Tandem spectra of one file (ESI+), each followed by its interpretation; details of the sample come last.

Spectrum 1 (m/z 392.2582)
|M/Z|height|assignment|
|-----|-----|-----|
|55.055|157|C4H7+|
|57.071|67|C4H9+|
|69.070|135|C5H9+|
|71.919|32||
|83.086|241|C6H11+|
|87.081|40|C5H11O+|
|91.055|125|C7H7+|
|93.070|49|C7H9+|
|97.101|78|C7H13+|
|103.054|110|C8H7+|
|105.034|96|C7H5O+|
|105.070|159|C8H9+|
|107.050|72|C7H7O+|
|120.081|104|C8H10N+|
|121.065|1000|C8H9O+|
|129.070|66|C10H9+|
|131.049|162|C9H7O+|
|132.081|48|C9H10N+|
|136.062|78||
|149.060|46|C9H9O2+|
|157.102|70|C12H13+|
|174.127|176|C12H16N+|
|206.119|36||
|220.133|80|C13H18NO2+|
|226.160|167|C16H20N+|
|227.144|306|C16H19O+|
|236.105|99||
|247.313|30||
|254.119|61|C16H16NO2+|
|266.116|89||
|272.201|138|C18H26NO+|
|346.217|182|C24H28NO+|
|349.143|39||
|351.160|169||
|374.208|62||
|392.263|201|C26H34NO2+ precursor|
Assignment: Ion C26H34NO2+, likely [M+H]+ of C26H33NO2; structure open. tR 4.2 min.

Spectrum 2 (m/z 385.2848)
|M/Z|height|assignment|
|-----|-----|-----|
|66.073|35||
|69.071|42|C5H9+|
|103.055|63|C8H7+|
|105.070|104|C8H9+|
|108.926|40||
|112.973|37||
|121.065|115|C8H9O+|
|136.062|62||
|194.118|35|C11H16NO2+|
|237.233|128|C15H29N2+|
|250.181|49|C15H24NO2+|
|250.215|63||
|263.876|35||
|265.262|36||
|292.840|37||
|303.347|45||
|338.816|37||
|385.284|1000|C24H37N2O2+ precursor|
Assignment: Ion formula probably C24H37N2O2+. tR 4.3 min.

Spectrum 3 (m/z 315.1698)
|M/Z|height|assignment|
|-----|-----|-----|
|69.071|59|C5H9+|
|70.066|1000|C4H8N+|
|91.055|66|C7H7+|
|99.068|54||
|105.070|93|C8H9+|
|113.071|61|C5H9N2O+|
|121.065|305|C8H9O+|
|123.894|37||
|129.070|41|C10H9+|
|134.918|38||
|153.066|46|C7H9N2O2+|
|157.102|52|C12H13+|
|172.112|101|C12H14N+|
|173.120|98||
|174.129|72|C12H16N+|
|189.124|32||
|195.113|145|C10H15N2O2+|
|219.198|148||
|241.170|55||
|269.165|104|C17H21N2O+|
|271.180|297|C17H23N2O+|
|283.215|38||
|303.331|49||
|315.166|194||
Assignment: Ion formula C18H23N2O3+; adduct and structure open. This scan alone may not settle the call. tR 4.0 min.

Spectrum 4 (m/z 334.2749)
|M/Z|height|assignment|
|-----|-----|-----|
|64.905|21||
|100.099|21||
|105.070|44|C8H9+|
|106.073|21||
|120.045|36|C7H6NO+|
|121.065|67|C8H9O+|
|138.897|22||
|219.060|89||
|219.083|37||
|220.206|153|C15H26N+|
|234.222|104|C16H28N+|
|303.318|25||
|316.143|117||
|334.275|1000|C21H36NO2+ precursor|
Assignment: Ion formula probably C21H36NO2+. This scan alone may not settle the call. tR 4.0 min.

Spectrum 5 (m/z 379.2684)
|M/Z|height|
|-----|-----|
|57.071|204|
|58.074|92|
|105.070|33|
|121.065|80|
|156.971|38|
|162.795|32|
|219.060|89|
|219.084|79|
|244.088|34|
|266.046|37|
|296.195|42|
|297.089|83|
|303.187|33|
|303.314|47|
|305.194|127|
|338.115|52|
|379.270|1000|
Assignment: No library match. No formula scored well. Low-mass fragments fit 121.065 C8H9O+, 105.070 C8H9+, 57.071 C4H9+. tR 4.3 min.

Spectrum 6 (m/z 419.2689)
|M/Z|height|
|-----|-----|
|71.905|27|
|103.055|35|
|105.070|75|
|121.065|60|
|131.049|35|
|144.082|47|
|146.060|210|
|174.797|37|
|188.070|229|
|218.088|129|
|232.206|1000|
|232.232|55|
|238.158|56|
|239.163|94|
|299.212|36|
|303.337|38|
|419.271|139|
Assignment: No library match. No formula scored well. Low-mass fragments fit 121.065 C8H9O+, 105.070 C8H9+. tR 4.0 min.

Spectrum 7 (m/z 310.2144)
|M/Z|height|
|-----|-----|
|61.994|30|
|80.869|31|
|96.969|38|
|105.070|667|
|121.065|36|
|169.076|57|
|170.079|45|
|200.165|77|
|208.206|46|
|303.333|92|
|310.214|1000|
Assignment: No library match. No formula scored well. Low-mass fragments fit 121.065 C8H9O+, 105.070 C8H9+. tR 4.2 min.

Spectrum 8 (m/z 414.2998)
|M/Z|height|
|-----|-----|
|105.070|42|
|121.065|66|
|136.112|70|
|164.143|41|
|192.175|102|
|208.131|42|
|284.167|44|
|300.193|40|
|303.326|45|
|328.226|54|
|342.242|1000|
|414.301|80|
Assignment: Ion formula probably C26H40NO3+. tR 4.2 min.

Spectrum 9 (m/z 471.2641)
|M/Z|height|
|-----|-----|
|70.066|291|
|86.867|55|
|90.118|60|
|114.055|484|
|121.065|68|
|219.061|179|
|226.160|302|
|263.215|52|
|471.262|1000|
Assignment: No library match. No formula scored well. Low-mass fragments fit 121.065 C8H9O+, 114.055 C5H8NO2+, 70.066 C4H8N+. Often a marker: 70.066 (proline immonium); isomers are possible. tR 4.0 min.

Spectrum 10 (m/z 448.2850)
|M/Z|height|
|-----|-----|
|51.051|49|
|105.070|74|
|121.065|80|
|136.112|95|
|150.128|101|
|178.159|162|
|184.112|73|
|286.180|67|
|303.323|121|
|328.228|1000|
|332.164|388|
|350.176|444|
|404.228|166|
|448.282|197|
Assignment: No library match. No formula scored well. Low-mass fragments fit 150.128 C10H16N+, 121.065 C8H9O+, 105.070 C8H9+. tR 4.1 min.

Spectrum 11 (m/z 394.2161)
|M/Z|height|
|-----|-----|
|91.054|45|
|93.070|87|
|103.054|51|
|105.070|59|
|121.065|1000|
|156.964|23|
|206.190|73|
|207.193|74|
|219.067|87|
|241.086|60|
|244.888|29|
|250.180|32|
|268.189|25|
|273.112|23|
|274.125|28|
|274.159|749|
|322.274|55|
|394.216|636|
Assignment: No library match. Ranked ion formulas (unconfirmed): C20H32N3O3S+, score 0.29. Low-mass fragments fit 121.065 C8H9O+, 105.070 C8H9+, 103.054 C8H7+, 93.070 C7H9+. tR 4.0 min.

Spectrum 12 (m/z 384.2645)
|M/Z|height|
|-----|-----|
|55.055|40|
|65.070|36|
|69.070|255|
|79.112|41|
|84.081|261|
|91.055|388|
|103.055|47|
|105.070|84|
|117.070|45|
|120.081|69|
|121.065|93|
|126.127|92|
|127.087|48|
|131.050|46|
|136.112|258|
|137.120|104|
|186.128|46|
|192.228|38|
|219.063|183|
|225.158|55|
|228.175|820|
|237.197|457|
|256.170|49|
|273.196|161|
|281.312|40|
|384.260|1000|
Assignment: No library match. Ranked ion formulas (unconfirmed): C23H34N3O2+, score 0.38. Low-mass fragments fit 136.112 C9H14N+, 127.087 C6H11N2O+, 120.081 C8H10N+, 117.070 C9H9+, 105.070 C8H9+, 103.055 C8H7+, 91.055 C7H7+, 84.081 C5H10N+, 69.070 C5H9+. Often a marker: 91.055 (benzyl or tropylium), 84.081 (lysine or pipecolate immonium); isomers are possible. tR 4.1 min.

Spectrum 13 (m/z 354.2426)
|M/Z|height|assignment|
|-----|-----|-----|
|55.055|12||
|69.071|20||
|79.055|15||
|91.055|15||
|93.070|38|C7H9+|
|103.055|76|C8H7+|
|105.070|33|C8H9+|
|107.049|50|C7H7O+|
|121.065|590|C8H9O+|
|131.049|45|C9H7O+|
|135.117|13||
|136.112|16||
|147.117|18||
|162.128|15||
|175.149|14||
|206.190|204|C14H24N+|
|217.195|17||
|218.160|21||
|218.187|12||
|227.081|62||
|234.222|243|C16H28N+|
|254.190|50|C18H24N+|
|255.077|55||
|256.170|20||
|354.243|1000|C23H32NO2+ precursor|
Assignment: Ion C23H32NO2+, likely [M+H]+ of C23H31NO2; structure open. tR 4.1 min.

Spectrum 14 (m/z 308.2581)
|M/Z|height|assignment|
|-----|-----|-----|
|50.978|24||
|69.070|47|C5H9+|
|71.932|31||
|93.070|57|C7H9+|
|95.086|28|C7H11+|
|105.070|85|C8H9+|
|107.086|58|C8H11+|
|121.065|226|C8H9O+|
|121.101|80|C9H13+|
|136.113|181|C9H14N+|
|150.128|176|C10H16N+|
|163.148|98|C12H19+|
|164.143|139|C11H18N+|
|178.159|203|C12H20N+|
|179.167|131||
|185.071|51||
|188.107|52||
|192.174|39|C13H22N+|
|206.190|105|C14H24N+|
|212.082|43||
|213.066|45||
|219.051|53||
|219.073|105||
|234.128|53||
|252.196|260|C15H26NO2+|
|262.122|65||
|278.211|49||
|280.144|106||
|303.314|40||
|308.258|1000|C19H34NO2+ precursor|
Assignment: Ion C19H34NO2+, likely [M+H]+ of C19H33NO2; structure open. tR 4.0 min.

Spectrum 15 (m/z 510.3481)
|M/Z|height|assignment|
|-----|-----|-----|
|121.065|333|C8H9O+|
|138.128|77|C9H16N+|
|210.845|61||
|210.872|55||
|219.749|135||
|303.312|54||
|360.245|83|C24H30N3+|
|375.281|126|C26H35N2+|
|510.348|1000|C34H44N3O+ precursor|
Assignment: Ion formula probably C34H44N3O+. tR 4.3 min.

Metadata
Source: Staphylococcus
Acquired on: Q Exactive HF
Preparation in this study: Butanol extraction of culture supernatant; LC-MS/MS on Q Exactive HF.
Medium: BHI
Project: Staphylococcus epidermidis antimicrobial peptides and heterologous BGC knockout
